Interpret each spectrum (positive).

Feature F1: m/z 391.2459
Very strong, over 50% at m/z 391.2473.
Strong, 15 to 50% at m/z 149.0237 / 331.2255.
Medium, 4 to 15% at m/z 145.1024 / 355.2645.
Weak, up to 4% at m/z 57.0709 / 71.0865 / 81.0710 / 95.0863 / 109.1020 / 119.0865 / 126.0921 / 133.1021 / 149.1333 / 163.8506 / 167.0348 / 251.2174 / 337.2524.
Neutral losses: C2H4O2 to 331.2255. Fragment formulas: 331.2255 C19H32NaO3+, 149.0237 C8H5O3+. C21H36NaO5+; most likely C21H36O5 as [M+Na]+. No structure assigned. It comes off at 250 s.

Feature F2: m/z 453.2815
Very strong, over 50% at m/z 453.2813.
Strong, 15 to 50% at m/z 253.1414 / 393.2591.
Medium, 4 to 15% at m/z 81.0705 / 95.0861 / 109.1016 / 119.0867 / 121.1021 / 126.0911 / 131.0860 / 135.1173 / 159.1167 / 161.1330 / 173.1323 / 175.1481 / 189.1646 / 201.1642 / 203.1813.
C23H42NaO7+; most likely C23H42O7 as [M+Na]+. No structure assigned. It comes off at 252 s.

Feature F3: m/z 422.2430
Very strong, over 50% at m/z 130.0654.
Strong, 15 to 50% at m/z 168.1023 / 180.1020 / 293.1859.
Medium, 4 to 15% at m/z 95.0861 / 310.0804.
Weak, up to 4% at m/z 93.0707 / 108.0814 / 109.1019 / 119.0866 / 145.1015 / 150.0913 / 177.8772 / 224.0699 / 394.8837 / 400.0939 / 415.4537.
C25H32N3O3+; most likely C25H31N3O3 as [M+H]+. No structure assigned. A better scan would help confirm this. It comes off at 253 s.

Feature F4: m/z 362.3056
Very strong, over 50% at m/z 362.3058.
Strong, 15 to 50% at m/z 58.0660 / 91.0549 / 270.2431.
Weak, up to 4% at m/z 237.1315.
Likely C[N+](C)(CCCCCCCCCCCCCC(=O)O)Cc1ccccc1 or a close isomer (C23H40NO2, [M]+). Class: Benzene and substituted derivatives. It comes off at 256 s.
Candidates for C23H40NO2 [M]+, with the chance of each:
C[N+](C)(CCCCCCCCCCCCCC(=O)O)Cc1ccccc1 (0.77)
none of these (0.23)

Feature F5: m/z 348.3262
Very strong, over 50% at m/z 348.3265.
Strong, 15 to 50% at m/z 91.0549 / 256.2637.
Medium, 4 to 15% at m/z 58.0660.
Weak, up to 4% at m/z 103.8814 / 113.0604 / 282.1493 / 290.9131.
C23H42NO+; most likely C23H42NO as [M]+. No structure assigned. Class: Benzene and substituted derivatives. It comes off at 261 s.
Candidates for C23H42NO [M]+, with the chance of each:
CCCCCCCCCCCCC(O)C[N+](C)(C)Cc1ccccc1 (in silico) (0.16)
none of these (0.84)

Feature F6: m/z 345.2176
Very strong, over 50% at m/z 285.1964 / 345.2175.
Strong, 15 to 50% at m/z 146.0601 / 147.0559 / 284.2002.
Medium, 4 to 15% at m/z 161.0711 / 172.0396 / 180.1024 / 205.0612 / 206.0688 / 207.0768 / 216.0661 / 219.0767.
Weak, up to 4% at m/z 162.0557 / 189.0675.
Neutral losses: C2H4O2 to 285.1964. C20H29N2O3+; most likely C20H28N2O3 as [M+H]+. No structure assigned. It comes off at 262 s.

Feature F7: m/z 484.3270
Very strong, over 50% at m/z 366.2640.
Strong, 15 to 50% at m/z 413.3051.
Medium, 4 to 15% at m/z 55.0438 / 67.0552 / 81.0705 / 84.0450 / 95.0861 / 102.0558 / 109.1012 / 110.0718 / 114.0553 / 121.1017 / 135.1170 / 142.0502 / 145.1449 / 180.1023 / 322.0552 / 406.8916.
Tentative composition C26H46NO7+. It comes off at 264 s.

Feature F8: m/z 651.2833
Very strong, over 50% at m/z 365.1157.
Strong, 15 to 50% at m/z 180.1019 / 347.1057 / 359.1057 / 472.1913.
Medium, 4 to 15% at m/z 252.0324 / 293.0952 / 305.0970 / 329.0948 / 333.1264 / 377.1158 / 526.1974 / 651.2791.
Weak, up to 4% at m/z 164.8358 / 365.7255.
Candidate ion formulas, none certain: C40H40N2NaO5+, score 0.54. The first would be C40H40N2O5 as [M+Na]+. Assuming C40H40N2NaO5+: main product ions: 359.1057 C24H16NaO2+, 347.1057 C23H16NaO2+, 180.1019 C10H14NO2+. It comes off at 265 s.

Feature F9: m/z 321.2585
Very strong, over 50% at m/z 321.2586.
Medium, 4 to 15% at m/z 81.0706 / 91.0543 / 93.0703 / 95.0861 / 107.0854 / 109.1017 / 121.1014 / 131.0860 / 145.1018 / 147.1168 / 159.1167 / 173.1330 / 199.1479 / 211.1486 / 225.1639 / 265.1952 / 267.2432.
Tentative composition C24H33+. A better scan would help confirm this. It comes off at 268 s.
Candidates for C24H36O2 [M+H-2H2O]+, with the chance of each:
CC12CCC(O)CC1=CC(O)C1C2CCC2(C)C(C3=CCCC3)CCC12 (0.26)
CC#CC(C)(O)C1CCC2C3CC=C4CC(O)CCC4(C)C3CCC21C (0.05)
CC12CCC(C3=CCCC3)CC1=CC(O)C1C2CCC2(C)C(O)CCC12 (0.05)
C=CCC1(O)CC2C3CC=C4CC(O)CCC4(C)C3CCC2(C)C1=CC (0.03)
none of these (0.61)

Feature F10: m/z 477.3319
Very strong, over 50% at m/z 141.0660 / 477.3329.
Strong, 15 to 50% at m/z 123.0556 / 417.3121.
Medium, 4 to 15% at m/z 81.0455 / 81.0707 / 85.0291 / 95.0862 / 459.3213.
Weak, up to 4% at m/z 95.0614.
Neutral losses: C2H4O2 to 417.3121. Tentative composition C27H45N2O5+. It comes off at 270 s.

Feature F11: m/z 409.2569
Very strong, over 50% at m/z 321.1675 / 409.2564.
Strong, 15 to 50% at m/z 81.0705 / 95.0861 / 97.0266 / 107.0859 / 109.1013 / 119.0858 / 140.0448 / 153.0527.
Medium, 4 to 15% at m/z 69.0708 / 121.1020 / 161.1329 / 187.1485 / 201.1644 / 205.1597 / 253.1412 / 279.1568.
Tentative composition C21H38NaO6+. Another ion of the same compound would help confirm this. It comes off at 273 s.

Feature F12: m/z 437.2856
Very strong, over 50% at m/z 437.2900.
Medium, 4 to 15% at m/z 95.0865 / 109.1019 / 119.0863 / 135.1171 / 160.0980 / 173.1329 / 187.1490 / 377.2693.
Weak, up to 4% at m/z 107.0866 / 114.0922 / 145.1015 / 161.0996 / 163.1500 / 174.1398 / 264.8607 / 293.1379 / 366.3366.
Small ions: 173.1329 C13H17+, 160.0980 C7H14NO3+, 109.1019 C8H13+. It comes off at 276 s.

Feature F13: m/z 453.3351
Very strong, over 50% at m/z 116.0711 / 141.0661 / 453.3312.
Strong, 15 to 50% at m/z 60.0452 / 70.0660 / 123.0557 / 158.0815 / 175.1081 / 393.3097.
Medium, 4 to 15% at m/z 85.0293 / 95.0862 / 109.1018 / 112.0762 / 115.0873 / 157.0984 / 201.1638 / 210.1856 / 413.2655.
Small ions: 158.0815 C7H12NO3+, 141.0661 C6H9N2O2+, 116.0711 C5H10NO2+. It comes off at 277 s.

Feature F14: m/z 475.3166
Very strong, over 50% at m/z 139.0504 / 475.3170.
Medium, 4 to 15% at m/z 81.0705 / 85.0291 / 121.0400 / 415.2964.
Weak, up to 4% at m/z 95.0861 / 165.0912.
Small ions: 139.0504 C6H7N2O2+, 85.0291 C4H5O2+, 81.0705 C6H9+. Candidate ion formulas, none certain: C27H43N2O5+, score 0.89. The first would be C27H42N2O5 as [M+H]+. It comes off at 281 s.

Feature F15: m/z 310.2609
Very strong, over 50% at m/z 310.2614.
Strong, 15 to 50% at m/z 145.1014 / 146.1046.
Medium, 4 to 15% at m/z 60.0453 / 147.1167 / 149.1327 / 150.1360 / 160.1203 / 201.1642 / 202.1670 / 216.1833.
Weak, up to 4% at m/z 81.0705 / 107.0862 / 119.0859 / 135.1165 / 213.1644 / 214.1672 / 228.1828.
Small ions: 107.0862 C8H11+, 81.0705 C6H9+. It comes off at 283 s.

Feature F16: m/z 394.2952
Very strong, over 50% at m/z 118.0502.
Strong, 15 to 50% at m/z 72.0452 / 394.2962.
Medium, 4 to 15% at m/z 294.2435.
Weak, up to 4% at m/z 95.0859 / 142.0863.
Tentative composition C23H40NO4+. A better scan would help confirm this. It comes off at 284 s.

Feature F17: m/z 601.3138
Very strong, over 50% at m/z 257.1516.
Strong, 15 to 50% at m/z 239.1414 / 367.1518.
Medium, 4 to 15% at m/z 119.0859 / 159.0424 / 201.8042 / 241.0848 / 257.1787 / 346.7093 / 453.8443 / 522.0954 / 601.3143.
Candidate ion formulas, none certain: C30H50O10P+, score 0.44; C35H46NaO7+, score 0.27; C32H50KO8+, score 0.09. It comes off at 286 s.

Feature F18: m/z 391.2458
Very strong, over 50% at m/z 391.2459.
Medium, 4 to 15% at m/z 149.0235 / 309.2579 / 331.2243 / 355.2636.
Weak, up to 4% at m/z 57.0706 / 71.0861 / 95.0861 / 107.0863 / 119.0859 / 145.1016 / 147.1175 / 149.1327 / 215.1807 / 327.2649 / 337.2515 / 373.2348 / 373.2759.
Neutral losses: C2H4O2 to 331.2243. C21H36NaO5+; most likely C21H36O5 as [M+Na]+. No structure assigned. It comes off at 287 s.

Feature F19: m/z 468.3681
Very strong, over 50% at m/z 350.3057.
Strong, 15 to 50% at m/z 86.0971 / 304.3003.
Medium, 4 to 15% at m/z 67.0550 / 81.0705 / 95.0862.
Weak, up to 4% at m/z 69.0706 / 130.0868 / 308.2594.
Tentative composition C27H50NO5+. It comes off at 287 s.

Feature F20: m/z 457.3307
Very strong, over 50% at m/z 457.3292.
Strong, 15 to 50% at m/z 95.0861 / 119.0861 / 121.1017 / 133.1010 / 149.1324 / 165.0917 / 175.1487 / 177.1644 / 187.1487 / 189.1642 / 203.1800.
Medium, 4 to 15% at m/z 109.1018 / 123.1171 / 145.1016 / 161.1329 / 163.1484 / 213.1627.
Candidate ion formulas, none certain: C29H45O4+, score 0.56. Assuming C29H45O4+: peaks explained: 203.1800 C15H23+, 165.0917 C10H13O2+, 95.0861 C7H11+. It comes off at 288 s.

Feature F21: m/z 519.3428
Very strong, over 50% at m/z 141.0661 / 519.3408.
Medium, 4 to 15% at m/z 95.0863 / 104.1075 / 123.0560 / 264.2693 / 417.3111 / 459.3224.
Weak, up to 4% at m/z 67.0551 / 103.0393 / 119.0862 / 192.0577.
Candidate ion formulas, none certain: C29H47N2O6+, score 0.68. Assuming C29H47N2O6+: main product ions: 459.3224 C27H43N2O4+, 417.3111 C25H41N2O3+, 264.2693 C18H34N+, 141.0661 C6H9N2O2+, 123.0560 C6H7N2O+, 95.0863 C7H11+. It comes off at 288 s.

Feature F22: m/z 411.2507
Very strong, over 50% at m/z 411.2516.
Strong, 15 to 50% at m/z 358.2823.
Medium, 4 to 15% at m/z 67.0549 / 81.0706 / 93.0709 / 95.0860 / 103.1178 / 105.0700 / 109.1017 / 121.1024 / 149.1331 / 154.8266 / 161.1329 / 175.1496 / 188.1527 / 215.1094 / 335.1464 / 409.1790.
C24H36NaO4+; most likely C24H36O4 as [M+Na]+. No structure assigned. It comes off at 290 s.
Candidates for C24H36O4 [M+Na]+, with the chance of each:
3,12-Diketocholanic acid, CC(CCC(=O)O)C1CCC2C3CCC4CC(=O)CCC4(C)C3CC(=O)C12C (0.12)
7alpha-hydroxy-3-oxochol-4-en-24-oate, CC(CCC(=O)O)C1CCC2C3C(O)CC4=CC(=O)CCC4(C)C3CCC12C (0.07)
none of these (0.81)

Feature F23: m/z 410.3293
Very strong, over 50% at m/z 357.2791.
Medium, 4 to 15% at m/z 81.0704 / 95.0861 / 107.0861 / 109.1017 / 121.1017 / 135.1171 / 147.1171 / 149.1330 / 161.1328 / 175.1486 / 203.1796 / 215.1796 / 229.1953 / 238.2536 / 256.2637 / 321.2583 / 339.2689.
Small ions: 161.1328 C12H17+, 95.0861 C7H11+, 81.0704 C6H9+. It comes off at 290 s.

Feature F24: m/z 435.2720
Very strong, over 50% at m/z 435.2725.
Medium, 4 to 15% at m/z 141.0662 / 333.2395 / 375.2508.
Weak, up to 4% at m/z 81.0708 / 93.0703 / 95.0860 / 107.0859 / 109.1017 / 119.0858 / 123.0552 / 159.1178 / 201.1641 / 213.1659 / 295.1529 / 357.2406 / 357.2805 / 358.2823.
Neutral losses: C2H4O2 to 375.2508. Peaks explained: 375.2508 C21H36NaO4+, 357.2406 C21H34NaO3+, 295.1529 C14H24NaO5+, 119.0858 C9H11+, 109.1017 C8H13+, 95.0860 C7H11+. Tentative composition C23H40NaO6+. It comes off at 291 s.

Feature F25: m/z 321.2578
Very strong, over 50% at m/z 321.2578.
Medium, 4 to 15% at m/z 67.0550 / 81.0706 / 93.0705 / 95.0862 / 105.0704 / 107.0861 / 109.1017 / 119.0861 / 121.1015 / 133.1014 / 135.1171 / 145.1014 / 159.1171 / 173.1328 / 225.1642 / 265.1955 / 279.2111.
Neutral losses: C3H6 to 279.2111, C4H8 to 265.1955. Tentative composition C24H33+. It comes off at 292 s.

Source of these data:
Source: Homo sapiens
Acquired on: Q Exactive
Run details: time: visit T3; method: C18 reverse phase, ESI positive, Q Exactive; clinical group: rheumatoid arthritis; treatment: anti-inflammatory diet; material: feces; extract: methanol-water (1:1)
Title: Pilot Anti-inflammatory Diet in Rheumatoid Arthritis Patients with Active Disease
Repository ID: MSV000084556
